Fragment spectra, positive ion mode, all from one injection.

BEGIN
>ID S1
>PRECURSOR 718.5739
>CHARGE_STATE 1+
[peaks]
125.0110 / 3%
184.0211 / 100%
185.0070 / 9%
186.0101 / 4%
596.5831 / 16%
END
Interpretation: Composition C40H81NO7P+; not identified further. A better scan would help confirm this. Much of the strong signal is not assigned to this ion. Elutes at 1604 s.

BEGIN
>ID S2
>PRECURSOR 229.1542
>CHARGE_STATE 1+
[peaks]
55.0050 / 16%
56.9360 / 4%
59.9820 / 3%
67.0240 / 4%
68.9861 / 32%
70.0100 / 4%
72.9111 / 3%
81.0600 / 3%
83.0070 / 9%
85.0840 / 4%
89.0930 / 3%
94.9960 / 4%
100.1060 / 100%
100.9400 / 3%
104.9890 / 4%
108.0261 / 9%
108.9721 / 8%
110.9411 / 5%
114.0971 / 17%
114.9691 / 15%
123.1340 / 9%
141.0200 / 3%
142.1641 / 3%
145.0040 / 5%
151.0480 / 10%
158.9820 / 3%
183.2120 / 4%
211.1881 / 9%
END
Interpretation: Ion formula probably C11H21N2O3+. A better scan would help confirm this. Elutes at 1604 s.

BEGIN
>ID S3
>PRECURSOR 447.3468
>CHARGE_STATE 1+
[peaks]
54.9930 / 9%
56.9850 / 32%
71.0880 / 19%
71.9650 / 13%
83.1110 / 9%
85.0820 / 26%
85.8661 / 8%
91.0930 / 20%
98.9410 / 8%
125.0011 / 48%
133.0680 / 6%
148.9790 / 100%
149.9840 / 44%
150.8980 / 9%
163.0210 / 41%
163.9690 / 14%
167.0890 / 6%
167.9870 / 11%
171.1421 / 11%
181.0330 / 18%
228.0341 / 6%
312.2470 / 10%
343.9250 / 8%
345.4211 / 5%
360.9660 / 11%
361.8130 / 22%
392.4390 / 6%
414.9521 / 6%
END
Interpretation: Ion formula probably C28H47O4+. Much of the strong signal is not assigned to this ion. Elutes at 1606 s.

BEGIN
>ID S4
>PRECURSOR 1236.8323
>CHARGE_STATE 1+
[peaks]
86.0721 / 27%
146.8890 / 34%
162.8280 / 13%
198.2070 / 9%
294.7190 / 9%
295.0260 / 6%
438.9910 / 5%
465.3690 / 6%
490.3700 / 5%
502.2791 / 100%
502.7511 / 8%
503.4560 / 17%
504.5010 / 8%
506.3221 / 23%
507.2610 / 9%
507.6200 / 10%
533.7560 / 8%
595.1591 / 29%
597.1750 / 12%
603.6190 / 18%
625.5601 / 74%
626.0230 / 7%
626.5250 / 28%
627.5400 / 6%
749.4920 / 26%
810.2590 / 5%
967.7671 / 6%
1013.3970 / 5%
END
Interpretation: Likely formula C63H111N11O12 ([M+Na]+, ion C63H111N11NaO12+). Much of the strong signal is not assigned to this ion. Elutes at 1607 s.

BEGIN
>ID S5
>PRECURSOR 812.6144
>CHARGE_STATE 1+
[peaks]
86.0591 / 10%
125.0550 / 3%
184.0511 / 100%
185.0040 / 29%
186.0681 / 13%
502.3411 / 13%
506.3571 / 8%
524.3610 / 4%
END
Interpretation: Assigned ions: 506.3571 C24H54NNaO6P+, 86.0591 C4H8NO+. A weak lead: PC 36:0, C44H88NO8P, [M+Na]+. (p = 0.54). Elutes at 1609 s.

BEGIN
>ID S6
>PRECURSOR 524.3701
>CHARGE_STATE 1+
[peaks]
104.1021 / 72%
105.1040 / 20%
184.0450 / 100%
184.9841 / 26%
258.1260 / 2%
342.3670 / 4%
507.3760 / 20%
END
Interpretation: Ion formula probably C26H55NO7P+. Elutes at 1609 s.

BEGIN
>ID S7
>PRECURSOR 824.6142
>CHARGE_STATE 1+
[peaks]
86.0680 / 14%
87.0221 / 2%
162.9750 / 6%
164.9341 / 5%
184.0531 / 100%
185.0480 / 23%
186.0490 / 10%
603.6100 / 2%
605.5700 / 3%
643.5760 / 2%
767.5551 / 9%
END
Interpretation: Ion formula probably C47H87NO8P+. A better scan would help confirm this. Elutes at 1609 s.

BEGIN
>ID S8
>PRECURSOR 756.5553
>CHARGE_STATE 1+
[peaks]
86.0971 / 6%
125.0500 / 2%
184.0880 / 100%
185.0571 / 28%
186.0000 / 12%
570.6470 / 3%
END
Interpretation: A weak lead: PC 34:3, C42H78NO8P, [M+H]+. (p = 0.55). Elutes at 1610 s.

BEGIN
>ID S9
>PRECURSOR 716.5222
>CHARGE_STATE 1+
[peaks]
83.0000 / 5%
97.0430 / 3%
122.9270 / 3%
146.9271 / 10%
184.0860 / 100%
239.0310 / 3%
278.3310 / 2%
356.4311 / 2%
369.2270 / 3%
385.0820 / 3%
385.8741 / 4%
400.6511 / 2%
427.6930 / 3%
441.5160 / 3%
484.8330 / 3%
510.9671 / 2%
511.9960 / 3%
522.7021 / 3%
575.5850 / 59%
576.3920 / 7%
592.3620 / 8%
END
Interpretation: Ion formula probably C39H75NO8P+. Class: Glycerophospholipids. (p = 0.64). Elutes at 1611 s.

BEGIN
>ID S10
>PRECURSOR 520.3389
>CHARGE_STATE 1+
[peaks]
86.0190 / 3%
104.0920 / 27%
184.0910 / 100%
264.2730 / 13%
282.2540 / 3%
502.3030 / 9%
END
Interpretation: Ion formula probably C26H51NO7P+. A better scan would help confirm this. Much of the strong signal is not assigned to this ion. Elutes at 1612 s.

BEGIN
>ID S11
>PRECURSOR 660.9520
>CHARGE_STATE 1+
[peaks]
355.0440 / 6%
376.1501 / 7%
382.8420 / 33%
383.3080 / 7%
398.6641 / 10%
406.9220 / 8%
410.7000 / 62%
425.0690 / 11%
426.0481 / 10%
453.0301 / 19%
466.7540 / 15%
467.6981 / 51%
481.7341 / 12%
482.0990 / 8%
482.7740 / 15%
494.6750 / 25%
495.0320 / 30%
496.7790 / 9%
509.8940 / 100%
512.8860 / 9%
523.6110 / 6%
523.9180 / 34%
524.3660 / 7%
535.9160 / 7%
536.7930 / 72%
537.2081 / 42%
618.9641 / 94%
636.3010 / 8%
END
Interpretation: Reads as inorganic or metal-containing ion. (p = 0.65). Elutes at 1612 s.

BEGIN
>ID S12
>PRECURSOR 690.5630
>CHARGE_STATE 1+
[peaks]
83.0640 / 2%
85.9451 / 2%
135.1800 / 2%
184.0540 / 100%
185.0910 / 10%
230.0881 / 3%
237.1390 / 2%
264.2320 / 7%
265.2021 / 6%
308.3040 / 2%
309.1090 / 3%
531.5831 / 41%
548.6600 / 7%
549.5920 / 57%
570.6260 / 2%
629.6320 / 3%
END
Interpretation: Ion formula probably C38H78N2O6P+. What was isolated is the M+1 isotope of that ion. Elutes at 1612 s.

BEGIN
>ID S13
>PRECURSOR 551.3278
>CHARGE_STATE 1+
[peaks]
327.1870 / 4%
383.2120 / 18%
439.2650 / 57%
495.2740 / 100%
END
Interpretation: Ion formula probably C34H48O4P+. A better scan would help confirm this. Much of the strong signal is not assigned to this ion. Elutes at 1612 s.

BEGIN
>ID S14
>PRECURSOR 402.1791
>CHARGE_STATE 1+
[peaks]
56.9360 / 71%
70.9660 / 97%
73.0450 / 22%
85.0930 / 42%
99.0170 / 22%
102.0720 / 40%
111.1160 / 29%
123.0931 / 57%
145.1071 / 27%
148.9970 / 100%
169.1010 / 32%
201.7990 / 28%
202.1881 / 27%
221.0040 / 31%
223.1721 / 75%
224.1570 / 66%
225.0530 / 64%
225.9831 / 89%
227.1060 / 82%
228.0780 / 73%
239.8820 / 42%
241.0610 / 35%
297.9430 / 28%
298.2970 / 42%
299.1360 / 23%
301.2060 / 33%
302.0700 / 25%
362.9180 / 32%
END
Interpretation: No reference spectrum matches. No confident formula. Elutes at 1612 s.

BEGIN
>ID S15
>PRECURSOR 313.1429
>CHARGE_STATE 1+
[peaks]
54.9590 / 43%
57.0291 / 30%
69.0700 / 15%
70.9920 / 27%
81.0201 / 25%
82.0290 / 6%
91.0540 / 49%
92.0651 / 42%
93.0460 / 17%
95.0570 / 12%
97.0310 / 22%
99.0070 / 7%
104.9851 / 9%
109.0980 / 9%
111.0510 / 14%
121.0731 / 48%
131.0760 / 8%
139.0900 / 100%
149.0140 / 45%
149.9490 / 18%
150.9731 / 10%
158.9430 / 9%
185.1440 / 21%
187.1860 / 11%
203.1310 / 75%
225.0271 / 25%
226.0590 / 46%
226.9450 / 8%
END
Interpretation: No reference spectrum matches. No confident formula. Elutes at 1612 s.

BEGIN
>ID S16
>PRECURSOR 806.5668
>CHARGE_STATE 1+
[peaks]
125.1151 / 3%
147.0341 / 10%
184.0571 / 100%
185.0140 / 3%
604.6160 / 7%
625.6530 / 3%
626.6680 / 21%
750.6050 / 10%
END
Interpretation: Ion formula probably C44H82NNaO8P+. (p = 0.55). Elutes at 1614 s.

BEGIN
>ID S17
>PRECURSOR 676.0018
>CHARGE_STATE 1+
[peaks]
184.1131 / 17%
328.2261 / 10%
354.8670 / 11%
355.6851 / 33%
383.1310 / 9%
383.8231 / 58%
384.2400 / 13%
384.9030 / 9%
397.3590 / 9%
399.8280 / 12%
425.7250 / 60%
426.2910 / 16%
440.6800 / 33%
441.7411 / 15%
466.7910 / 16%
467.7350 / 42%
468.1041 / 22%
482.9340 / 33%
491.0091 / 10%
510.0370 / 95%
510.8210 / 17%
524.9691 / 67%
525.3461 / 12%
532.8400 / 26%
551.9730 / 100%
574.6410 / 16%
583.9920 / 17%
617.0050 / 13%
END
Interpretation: Reads as inorganic or metal-containing ion. (p = 0.65). Elutes at 1614 s.

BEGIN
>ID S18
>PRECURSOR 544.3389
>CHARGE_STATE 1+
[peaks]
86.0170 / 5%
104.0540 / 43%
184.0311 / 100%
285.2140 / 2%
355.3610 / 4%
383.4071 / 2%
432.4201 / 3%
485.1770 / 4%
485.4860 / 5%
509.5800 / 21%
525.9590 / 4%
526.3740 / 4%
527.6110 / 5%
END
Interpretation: Ion formula probably C28H51NO7P+. A better scan would help confirm this. (p = 0.66). Elutes at 1614 s.

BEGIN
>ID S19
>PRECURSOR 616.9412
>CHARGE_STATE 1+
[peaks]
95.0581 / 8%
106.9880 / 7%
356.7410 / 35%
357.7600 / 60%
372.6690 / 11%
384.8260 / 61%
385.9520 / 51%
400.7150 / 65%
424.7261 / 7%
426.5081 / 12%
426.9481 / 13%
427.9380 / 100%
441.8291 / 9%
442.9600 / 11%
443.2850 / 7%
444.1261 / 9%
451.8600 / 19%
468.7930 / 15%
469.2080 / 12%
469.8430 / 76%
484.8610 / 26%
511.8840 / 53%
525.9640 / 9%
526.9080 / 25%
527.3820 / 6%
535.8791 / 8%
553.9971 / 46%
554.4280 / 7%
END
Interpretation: Reads as inorganic or metal-containing ion. (p = 0.65). Elutes at 1614 s.

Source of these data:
Organism: Homo sapiens
Acquired on: Orbitrap Eclipse
Run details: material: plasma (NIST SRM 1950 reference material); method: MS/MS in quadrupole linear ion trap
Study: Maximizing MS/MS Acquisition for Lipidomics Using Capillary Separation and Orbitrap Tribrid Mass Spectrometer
